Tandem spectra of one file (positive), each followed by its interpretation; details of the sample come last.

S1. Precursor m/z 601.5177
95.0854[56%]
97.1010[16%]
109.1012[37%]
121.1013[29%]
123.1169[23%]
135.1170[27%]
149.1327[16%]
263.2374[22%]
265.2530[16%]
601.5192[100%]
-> Ion C39H69O4+, likely [M+H-H2O]+ of C39H70O5; structure open. (p = 0.85). RT 27.3 min.
Fragment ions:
- 601.5192 C39H69O4+ precursor
- 265.2530 C18H33O+
- 263.2374 C18H31O+
- 149.1327 C11H17+
- 135.1170 C10H15+
- 123.1169 C9H15+
- 121.1013 C9H13+
- 109.1012 C8H13+
- 97.1010 C7H13+
- 95.0854 C7H11+

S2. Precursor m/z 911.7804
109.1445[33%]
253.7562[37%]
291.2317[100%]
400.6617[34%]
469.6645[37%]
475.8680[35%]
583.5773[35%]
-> Ion formula probably C57H103N2O6+. This ion alone may not settle the call. RT 26.9 min.

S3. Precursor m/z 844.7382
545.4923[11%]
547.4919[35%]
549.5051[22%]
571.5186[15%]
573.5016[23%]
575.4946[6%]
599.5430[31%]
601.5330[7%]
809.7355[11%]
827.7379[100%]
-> Ion formula probably C53H98NO6+. (p = 0.86). RT 26.9 min.
Fragment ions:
- 827.7379 C53H97NO5+•
- 547.4919 C32H67O6+
- 545.4923 C36H65O3+

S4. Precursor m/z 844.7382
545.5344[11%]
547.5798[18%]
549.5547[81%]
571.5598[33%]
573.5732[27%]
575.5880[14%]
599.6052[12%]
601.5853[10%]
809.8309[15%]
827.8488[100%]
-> Ion formula probably C53H98NO6+. Much of the strong signal is not assigned to this ion. RT 27.0 min.

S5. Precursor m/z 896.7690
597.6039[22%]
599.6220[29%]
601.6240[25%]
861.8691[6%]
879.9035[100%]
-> Ion formula probably C57H102NO6+. Much of the strong signal is not assigned to this ion. RT 27.0 min.

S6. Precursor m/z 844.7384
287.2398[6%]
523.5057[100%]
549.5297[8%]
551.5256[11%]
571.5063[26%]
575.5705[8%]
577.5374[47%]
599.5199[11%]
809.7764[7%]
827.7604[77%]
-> The ion is C53H98NO6+. A better scan would help confirm this. RT 27.2 min.

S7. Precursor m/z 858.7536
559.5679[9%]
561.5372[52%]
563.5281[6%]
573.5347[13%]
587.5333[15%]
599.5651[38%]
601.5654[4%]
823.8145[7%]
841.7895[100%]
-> The ion is C54H100NO6+. A better scan would help confirm this. Much of the strong signal is not assigned to this ion. RT 27.1 min.

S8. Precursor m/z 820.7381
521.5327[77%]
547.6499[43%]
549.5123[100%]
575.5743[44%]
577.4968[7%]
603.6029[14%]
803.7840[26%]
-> Ion formula probably C51H98NO6+. RT 27.2 min.

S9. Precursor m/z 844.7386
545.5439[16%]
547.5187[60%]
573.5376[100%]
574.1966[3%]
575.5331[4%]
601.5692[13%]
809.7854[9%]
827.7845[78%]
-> Ion formula probably C53H98NO6+. A better scan would help confirm this. RT 26.7 min.

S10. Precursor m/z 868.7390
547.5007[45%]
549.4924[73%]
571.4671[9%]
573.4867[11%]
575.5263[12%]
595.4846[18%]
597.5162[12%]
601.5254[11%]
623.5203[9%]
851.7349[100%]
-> Ion formula probably C55H98NO6+. Likely class: Glycerolipids. (p = 0.88). RT 26.7 min.
Fragment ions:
- 851.7349 C55H97NO5+•
- 575.5263 C34H71O6+
- 573.4867 C37H65O4+
- 549.4924 C38H63NO+•

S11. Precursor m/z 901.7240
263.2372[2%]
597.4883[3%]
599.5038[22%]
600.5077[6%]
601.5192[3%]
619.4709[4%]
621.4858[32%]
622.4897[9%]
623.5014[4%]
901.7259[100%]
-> Ion formula probably C57H98NaO6+. RT 26.9 min.
Fragment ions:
- 901.7259 C57H98NaO6+ precursor
- 601.5192 C39H69O4+
- 599.5038 C39H67O4+
- 597.4883 C39H65O4+
- 263.2372 C18H31O+

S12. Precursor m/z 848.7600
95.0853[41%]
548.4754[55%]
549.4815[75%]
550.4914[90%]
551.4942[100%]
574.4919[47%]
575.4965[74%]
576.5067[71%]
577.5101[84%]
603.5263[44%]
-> The ion is C53H100NO6+. The selected precursor is its M+2 isotope peak. RT 27.2 min.

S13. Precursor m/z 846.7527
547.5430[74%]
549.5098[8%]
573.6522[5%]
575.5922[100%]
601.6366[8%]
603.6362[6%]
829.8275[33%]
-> Ion formula probably C53H100NO6+. A better scan would help confirm this. RT 27.2 min.

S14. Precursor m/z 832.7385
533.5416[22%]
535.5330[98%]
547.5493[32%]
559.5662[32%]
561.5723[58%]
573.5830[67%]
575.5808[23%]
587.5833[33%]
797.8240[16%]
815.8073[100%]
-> Ion formula probably C52H98NO6+. RT 27.1 min.

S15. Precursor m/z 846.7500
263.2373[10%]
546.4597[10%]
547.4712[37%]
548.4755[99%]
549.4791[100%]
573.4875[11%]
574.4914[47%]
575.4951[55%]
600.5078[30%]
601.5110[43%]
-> Ion formula probably C53H100NO6+. A better scan would help confirm this. RT 26.8 min.

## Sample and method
Mass spectrometer: LTQ Velos ETD
This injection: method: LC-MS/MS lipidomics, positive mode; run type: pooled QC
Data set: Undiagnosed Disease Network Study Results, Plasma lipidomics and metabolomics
